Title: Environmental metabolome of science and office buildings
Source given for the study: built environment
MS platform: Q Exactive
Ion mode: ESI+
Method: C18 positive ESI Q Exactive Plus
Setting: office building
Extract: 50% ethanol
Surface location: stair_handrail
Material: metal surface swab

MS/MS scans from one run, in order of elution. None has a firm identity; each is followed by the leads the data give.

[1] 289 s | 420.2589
strong (>30%): 95.0854 [C7H11+] 125.0959 [C8H13O+] 189.1120 [C9H17O4+] 215.1275 [C11H19O4+] 227.1275 [C12H19O4+] 245.1379 [C12H21O5+] 385.2215 [C20H33O7+]
medium (5-30%): 67.0542 [C5H7+] 83.0854 [C6H11+] 97.1010 [C7H13+] 107.0854 [C8H11+] 109.1011 [C8H13+] 152.0564 159.1012 [C8H15O3+] 175.0966 [C8H15O4+] 213.1118 [C11H17O4+] 229.1431 [C12H21O4+] 231.1219 [C11H19O5+]
Call: Tentative composition C20H38NO8+.

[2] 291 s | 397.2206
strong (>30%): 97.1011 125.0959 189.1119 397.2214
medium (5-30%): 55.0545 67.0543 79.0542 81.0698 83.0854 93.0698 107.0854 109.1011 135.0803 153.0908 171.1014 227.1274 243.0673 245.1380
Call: Ranked ion formulas (unconfirmed): C21H33O7+, score 0.78. Under C21H33O7+: fragment formulas: 245.1380 C12H21O5+, 227.1274 C12H19O4+, 189.1119 C9H17O4+, 171.1014 C9H15O3+, 153.0908 C9H13O2+, 135.0803 C9H11O+, 125.0959 C8H13O+, 109.1011 C8H13+, 107.0854 C8H11+, 97.1011 C7H13+, 93.0698 C7H9+, 83.0854 C6H11+, 81.0698 C6H9+, 79.0542 C6H7+, 67.0543 C5H7+, 55.0545 C4H7+. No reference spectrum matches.

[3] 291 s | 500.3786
strong (>30%): 59.0493 [C3H7O+] 117.0908 [C6H13O2+]
medium (5-30%): 57.0337 [C3H5O+] 175.1326 [C9H19O3+] 233.1744 [C12H25O4+]
weak (<5%): 60.0527 99.0804 101.0960 115.0752 [C6H11O2+] 118.0942 173.0807 251.1852 291.2163 309.2268 483.3531 [C24H51O9+]
Call: [M+NH4]+ of C24H50O9, probably PPG (8), CC(O)COC(C)COC(C)COC(C)COC(C)COC(C)COC(C)COC(C)CO. Confidence 0.72.
Ranked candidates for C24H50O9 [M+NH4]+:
PPG (8), CC(O)COC(C)COC(C)COC(C)COC(C)COC(C)COC(C)COC(C)CO: 72%
CC(O)COC(C)COC(C)COC(C)COCC(C)OCC(C)OCC(C)OCC(C)O: 6%
other: 22%

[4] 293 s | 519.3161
strong (>30%): 447.2921 [C21H44NaO8+] 519.3135 [C24H48NaO10+ (precursor)]
medium (5-30%): 448.2957
weak (<5%): 81.0698 89.0596 93.0698 95.0855 97.0646 107.0854 109.1011 125.0960 155.0700 173.0807 [C8H13O4+] 213.1114 227.1270 373.1853 429.2818 501.2804
Call: Ion C24H48NaO10+, likely [M+Na]+ of C24H48O10; structure open. Confidence 0.80.
Ranked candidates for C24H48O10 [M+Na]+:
CC(O)COC(C)COC(C)COC(C)COC(C)COC(C)COC(C)COCCC(=O)O: 22%
CC(O)COC(C)COC(C)COC(C)COC(C)COC(C)COC(C)COC(C)C(=O)O (in silico): 4%
CCCCCCCOCCOCCOCCOCCOCCOCCOCCOCCC(=O)O: 3%
CC(CO)OCC(C)OCC(C)OCC(C)OCC(C)OCC(C)OCC(C)OCCC(=O)O (in silico): 3%
other: 68%

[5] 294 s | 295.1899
strong (>30%): 67.0543 [C5H7+] 71.0855 [C5H11+] 81.0698 [C6H9+] 93.0698 [C7H9+] 95.0854 [C7H11+] 99.0803 [C6H11O+] 107.0854 [C8H11+] 109.1011 [C8H13+] 121.1011 [C9H13+] 133.1010 [C10H13+] 151.1115 [C10H15O+] 175.1114 [C12H15O+] 193.1221 [C12H17O2+] 209.1169 [C12H17O3+] 259.1693 [C17H23O2+] 277.1803 [C17H25O3+] 277.2162 295.1900 [C17H27O4+ (precursor)]
Call: Ion formula C17H27O4+; adduct and structure open. Confidence 1.00.

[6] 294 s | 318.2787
strong (>30%): 91.0541 [C7H7+] 318.2785 [C21H36NO+ (precursor)]
medium (5-30%): 58.0654 [C3H8N+] 199.1689 226.2162 [C14H28NO+]
weak (<5%): 81.0699 [C6H9+] 83.0855 [C6H11+] 93.0698 [C7H9+] 95.0854 [C7H11+] 107.0855 [C8H11+] 109.1011 [C8H13+] 111.0805 [C7H11O+] 119.0854 [C9H11+] 125.0958 [C8H13O+] 129.0908 227.2198 237.1844 256.2269
Call: Ion C21H36NO+, likely [M]+ of C21H36NO; structure open. Likely class: Benzene and substituted derivatives. Confidence 0.85.
Ranked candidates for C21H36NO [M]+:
CC(=O)CCCCCCCCCC[N+](C)(C)Cc1ccccc1 (in silico): 23%
other: 77%

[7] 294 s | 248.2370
strong (>30%): 91.0541 [C7H7+ benzyl/tropylium] 248.2370 [C17H30N+ (precursor)]
medium (5-30%): 58.0654 [C3H8N+ dimethyliminium] 59.0494 124.0869 156.1746 [C10H22N+] 230.1174
weak (<5%): 57.0701 [C4H9+ (piece *CCCC)] 81.0698 [C6H9+] 93.0698 [C7H9+] 95.0855 [C7H11+] 105.0698 [C8H9+] 107.0855 [C8H11+] 119.0854 [C9H11+] 121.1010 [C9H13+] 145.1010 147.1166 [C11H15+] 231.1740
Call: [M]+ of C17H30N, probably Benzyl-dimethyl-octylammonium, CCCCCCCC[N+](C)(C)Cc1ccccc1. Likely class: Benzene and substituted derivatives. Confidence 0.75.
Ranked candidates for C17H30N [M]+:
Benzyl-dimethyl-octylammonium, CCCCCCCC[N+](C)(C)Cc1ccccc1: 75%
other: 25%

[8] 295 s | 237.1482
strong (>30%): 178.1224
medium (5-30%): 67.0543 [C5H7+] 81.0698 [C6H9+] 85.0647 [C5H9O+] 93.0698 [C7H9+] 95.0854 [C7H11+] 105.0698 [C8H9+] 107.0854 [C8H11+] 109.0647 [C7H9O+] 109.1011 [C8H13+] 111.0803 [C7H11O+] 113.0596 [C6H9O2+] 159.1167 [C12H15+] 173.1324 [C13H17+] 183.1167 [C14H15+] 201.1272 [C14H17O+] 219.1377 [C14H19O2+] 237.1469 [C14H21O3+ (precursor)]
Call: Ion formula C14H21O3+; adduct and structure open. Confidence 1.00.

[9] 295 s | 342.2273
strong (>30%): 76.0392 [C2H6NO2+] 95.0854 [C7H11+] 97.1011 [C7H13+] 125.0960 [C8H13O+] 182.1174 [C10H16NO2+] 189.1120 [C9H17O4+] 228.1228 [C11H18NO4+] 249.1846 [C16H25O2+]
medium (5-30%): 81.0698 [C6H9+] 107.0854 [C8H11+] 123.0803 [C8H11O+] 175.1479 [C13H19+] 193.1586 [C13H21O+] 200.1279 [C10H18NO3+] 261.1846 [C17H25O2+] 267.1952 [C16H27O3+] 268.1906 [C15H26NO3+] 324.2167 [C18H30NO4+]
Call: Tentatively the lipid FA 16:2;O2 amide of glycine (C18H31NO5, [M+H]+). Confidence 0.54.

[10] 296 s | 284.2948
strong (>30%): 284.2944 [C18H38NO+ (precursor)]
medium (5-30%): 57.0338 [C3H5O+] 67.0543 [C5H7+] 69.0699 [C5H9+] 76.0393 81.0698 [C6H9+] 87.0440 93.0698 [C7H9+] 95.0854 [C7H11+] 109.1011 [C8H13+] 115.0389 121.1011 [C9H13+] 127.1116 [C8H15O+] 135.1167 [C10H15+] 153.1273 [C10H17O+] 184.1332
weak (<5%): 83.0855 [C6H11+] 107.0855 [C8H11+]
Call: Ion C18H38NO+, likely [M+H]+ of C18H37NO; structure open. This scan alone may not settle the call. Confidence 0.72.

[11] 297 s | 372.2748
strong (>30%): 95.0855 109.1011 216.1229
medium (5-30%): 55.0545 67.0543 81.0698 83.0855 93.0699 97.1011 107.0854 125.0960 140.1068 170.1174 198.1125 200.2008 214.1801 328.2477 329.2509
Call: Ranked ion formulas (unconfirmed): C20H38NO5+, score 0.63. Under C20H38NO5+: fragment formulas: 328.2477 C18H34NO4+, 216.1229 C10H18NO4+, 214.1801 C12H24NO2+, 200.2008 C12H26NO+, 198.1125 C10H16NO3+, 170.1174 C9H16NO2+, 125.0960 C8H13O+, 109.1011 C8H13+, 107.0854 C8H11+, 97.1011 C7H13+, 95.0855 C7H11+, 93.0699 C7H9+, 83.0855 C6H11+, 81.0698 C6H9+, 67.0543 C5H7+, 55.0545 C4H7+. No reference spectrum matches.

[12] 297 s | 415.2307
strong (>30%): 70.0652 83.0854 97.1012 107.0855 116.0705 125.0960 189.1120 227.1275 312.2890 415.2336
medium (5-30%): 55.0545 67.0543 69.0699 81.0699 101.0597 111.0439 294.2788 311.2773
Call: Low-mass fragments fit 125.0960 C8H13O+, 116.0705 C5H10NO2+, 111.0439 C6H7O2+, 107.0855 C8H11+, 101.0597 C5H9O2+, 97.1012 C7H13+, 83.0854 C6H11+, 81.0699 C6H9+, 70.0652 C4H8N+, 69.0699 C5H9+, 67.0543 C5H7+, 55.0545 C4H7+. Often a marker: 70.0652 (proline immonium); isomers are possible. Formula: undetermined. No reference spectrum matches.

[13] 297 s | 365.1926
strong (>30%): 365.1948 [C20H29O6+ (precursor)]
medium (5-30%): 81.0699 [C6H9+] 85.0647 [C5H9O+] 93.0699 [C7H9+] 95.0855 [C7H11+] 105.0699 [C8H9+] 107.0855 [C8H11+] 109.1011 [C8H13+] 119.0854 [C9H11+] 121.1010 [C9H13+] 133.1010 [C10H13+] 137.0458 145.1011 [C11H13+] 147.1168 [C11H15+] 159.1168 [C12H15+]
weak (<5%): 95.0491 [C6H7O+] 110.0965 131.0856 [C10H11+]
Call: Tentative composition C20H29O6+. Confidence 0.74.

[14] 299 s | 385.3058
strong (>30%): 282.2425 [C17H32NO2+]
medium (5-30%): 112.0756 [C6H10NO+] 230.1385 [C11H20NO4+] 283.2459
weak (<5%): 67.0543 81.0698 83.0855 95.0855 [C7H11+] 97.1011 107.0854 109.1011 119.0855 125.0960 161.0959 197.1900 207.1014 225.1847 385.3063 [C21H41N2O4+ (precursor)]
Call: Ion C21H41N2O4+, likely [M+H]+ of C21H40N2O4; structure open. Likely class: Carboxylic acids and derivatives. Confidence 0.74.

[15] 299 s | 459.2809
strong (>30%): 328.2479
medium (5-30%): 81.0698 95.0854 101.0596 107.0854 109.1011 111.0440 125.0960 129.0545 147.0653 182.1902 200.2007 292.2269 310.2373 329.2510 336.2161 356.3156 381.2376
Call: Low-mass fragments fit 147.0653 C6H11O4+, 129.0545 C6H9O3+, 125.0960 C8H13O+, 111.0440 C6H7O2+, 109.1011 C8H13+, 107.0854 C8H11+, 101.0596 C5H9O2+, 95.0854 C7H11+, 81.0698 C6H9+. Ranked ion formulas (unconfirmed): C21H39N4O7+, score 0.21. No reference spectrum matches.

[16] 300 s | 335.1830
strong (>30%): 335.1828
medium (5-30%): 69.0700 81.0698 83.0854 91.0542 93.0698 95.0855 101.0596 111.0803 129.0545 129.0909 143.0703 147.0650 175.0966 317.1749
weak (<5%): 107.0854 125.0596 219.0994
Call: Low-mass fragments fit 147.0650 C6H11O4+, 143.0703 C7H11O3+, 129.0909 C7H13O2+, 129.0545 C6H9O3+, 125.0596 C7H9O2+, 111.0803 C7H11O+, 107.0854 C8H11+, 101.0596 C5H9O2+, 95.0855 C7H11+, 93.0698 C7H9+, 91.0542 C7H7+, 83.0854 C6H11+, 81.0698 C6H9+, 69.0700 C5H9+. Often a marker: 91.0542 (benzyl or tropylium); isomers are possible. Formula: undetermined. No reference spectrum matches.

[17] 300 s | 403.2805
strong (>30%): 226.2164 [C14H28NO+]
medium (5-30%): 227.2197 232.1178 [C10H18NO5+] 240.2320 [C15H30NO+] 270.2426 [C16H32NO2+]
weak (<5%): 81.0698 83.0855 93.0699 95.0855 107.0854 116.0342 118.0498 125.0960 175.0962 189.1119 258.2065 284.2220 385.2396
Call: Tentative composition C20H39N2O6+. Confidence 0.67.
Ranked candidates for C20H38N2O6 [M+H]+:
CCCCCCCCCCCC(=O)N(CCO)CCN(CC(=O)O)CC(=O)O: 28%
CCCCCCCCCCCC(=O)NCCN(CCOCC(=O)O)CC(=O)O: 10%
other: 62%

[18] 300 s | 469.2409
strong (>30%): 469.2398 [C22H38NaO9+ (precursor)]
medium (5-30%): 97.1011 [C7H13+] 107.0855 [C8H11+] 125.0960 [C8H13O+] 185.0127 189.1115 [C9H17O4+] 211.0939 [C9H16NaO4+] 225.1097 [C10H18NaO4+] 247.0049 [C6H8NaO9+] 267.1201 [C12H20NaO5+] 281.1357 [C13H22NaO5+]
weak (<5%): 59.0494 [C3H7O+] 81.0698 [C6H9+] 95.0854 [C7H11+] 101.0596 [C5H9O2+] 123.0204 133.1011 [C10H13+] 257.1743 [C14H25O4+]
Call: Tentative composition C22H38NaO9+.

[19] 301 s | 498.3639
strong (>30%): 59.0494 [C3H7O+] 115.0753 [C6H11O2+] 117.0909 [C6H13O2+]
medium (5-30%): 57.0338 [C3H5O+] 67.0542 [C5H7+] 69.0699 [C5H9+] 81.0699 [C6H9+] 93.0697 [C7H9+] 95.0855 [C7H11+] 97.0648 [C6H9O+] 99.0440 [C5H7O2+] 101.0596 [C5H9O2+] 107.0855 [C8H11+] 109.0647 [C7H9O+] 125.0959 [C8H13O+] 173.1170 [C9H17O3+] 175.1328 [C9H19O3+] 481.2494
Call: Ion C24H52NO9+, likely [M+NH4]+ of C24H48O9; structure open. Confidence 0.78.

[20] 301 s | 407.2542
strong (>30%): 139.0501 [C6H7N2O2+] 407.2527 [C22H35N2O5+ (precursor)]
medium (5-30%): 81.0698 [C6H9+] 101.0597 [C5H9O2+] 111.0439 [C6H7O2+] 121.0395 [C6H5N2O+] 129.0545 [C6H9O3+] 389.2423 [C22H33N2O4+]
weak (<5%): 55.0545 [C4H7+] 67.0543 83.0490 93.0698 [C7H9+] 95.0854 107.0854 109.1010 121.1011 [C9H13+] 140.0538 367.1194
Call: Ion C22H35N2O5+, likely [M+H]+ of C22H34N2O5; structure open. This scan alone may not settle the call. Confidence 0.75.
Ranked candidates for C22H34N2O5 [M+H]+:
O=C(O)CCCCCCCCCCCCCCC(=O)Nc1ncccc1C(=O)O (in silico): 13%
other: 87%

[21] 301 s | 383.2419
strong (>30%): 81.0690 [C6H9+] 93.0698 [C7H9+] 95.0855 [C7H11+] 121.1011 [C9H13+] 135.1167 [C10H15+] 263.2003 [C17H27O2+] 273.1845 [C18H25O2+] 291.1952 [C18H27O3+] 383.2440 [C21H35O6+ (precursor)]
medium (5-30%): 67.0535 [C5H7+] 79.0533 [C6H7+] 107.0854 [C8H11+] 109.1011 [C8H13+] 131.0854 [C10H11+] 133.1011 [C10H13+] 145.1011 [C11H13+] 147.1167 [C11H15+] 365.2363
Call: Tentatively the lipid MG 18:3;O3 (C21H36O7, [M+H-H2O]+). Confidence 0.52.

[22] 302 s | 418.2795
strong (>30%): 291.1952 [C18H27O3+] 383.2430 [C21H35O6+]
medium (5-30%): 67.0543 [C5H7+] 81.0698 [C6H9+] 93.0698 [C7H9+] 95.0854 [C7H11+] 107.0854 [C8H11+] 109.1011 [C8H13+] 121.1010 [C9H13+] 125.0960 [C8H13O+] 133.1011 [C10H13+] 135.1167 [C10H15+] 188.1279 [C9H18NO3+] 240.2321 [C15H30NO+] 263.2003 273.1847 [C18H25O2+] 365.2325 [C21H33O5+] 384.2456
Call: Tentative composition C21H40NO7+. Confidence 0.81.

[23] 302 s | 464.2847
strong (>30%): 81.0699 [C6H9+] 87.0440 [C4H7O2+] 97.1012 [C7H13+] 107.0855 [C8H11+] 125.0960 [C8H13O+] 139.1116 [C9H15O+] 189.1121 [C9H17O4+] 203.1274 [C10H19O4+] 227.1272 [C12H19O4+] 241.1432 [C13H21O4+] 245.1379 [C12H21O5+] 249.1097 259.1534 [C13H23O5+] 411.2369 [C22H35O7+] 429.2483 [C22H37O8+]
medium (5-30%): 73.0648 [C4H9O+] 95.0854 [C7H11+] 121.1012 [C9H13+]
Call: Tentative composition C22H42NO9+.

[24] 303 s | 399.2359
strong (>30%): 67.0543 [C5H7+] 97.1011 [C7H13+] 109.1011 [C8H13+] 125.0960 [C8H13O+] 189.1120 [C9H17O4+] 227.1275 [C12H19O4+] 399.2357 [C21H35O7+ (precursor)]
medium (5-30%): 55.0545 [C4H7+] 59.0494 [C3H7O+] 81.0698 [C6H9+] 83.0854 [C6H11+] 93.0698 [C7H9+] 95.0854 [C7H11+] 107.0854 [C8H11+] 119.0854 [C9H11+] 138.0549 171.1015 [C9H15O3+] 173.1172 [C9H17O3+]
Call: Ion C21H35O7+, likely [M+H]+ of C21H34O7; structure open. This scan alone may not settle the call. Confidence 0.78.

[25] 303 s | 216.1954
strong (>30%): 62.0602 [C2H8NO+]
medium (5-30%): 57.0701 [C4H9+] 71.0855 [C5H11+] 81.0698 [C6H9+] 85.1011 [C6H13+] 95.0854 [C7H11+] 155.1428 [C10H19O+] 199.1691 [C12H23O2+] 216.1960 [C12H26NO2+ (precursor)]
weak (<5%): 67.0543 69.0699 83.0854 97.1010 107.0854 125.0960 157.1011 159.1166 198.1851 [C12H24NO+]
Call: Tentatively NAE 10:0, CCCCCCCCCC(=O)NCCO (C12H25NO2, [M+H]+). Likely class: Organonitrogen compounds. Confidence 0.67.
Ranked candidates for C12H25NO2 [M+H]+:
NAE 10:0, CCCCCCCCCC(=O)NCCO: 67%
1-(2-hydroxyethylamino)dec-1-en-2-ol, CCCCCCCCC(O)=CNCCO: 3%
other: 30%
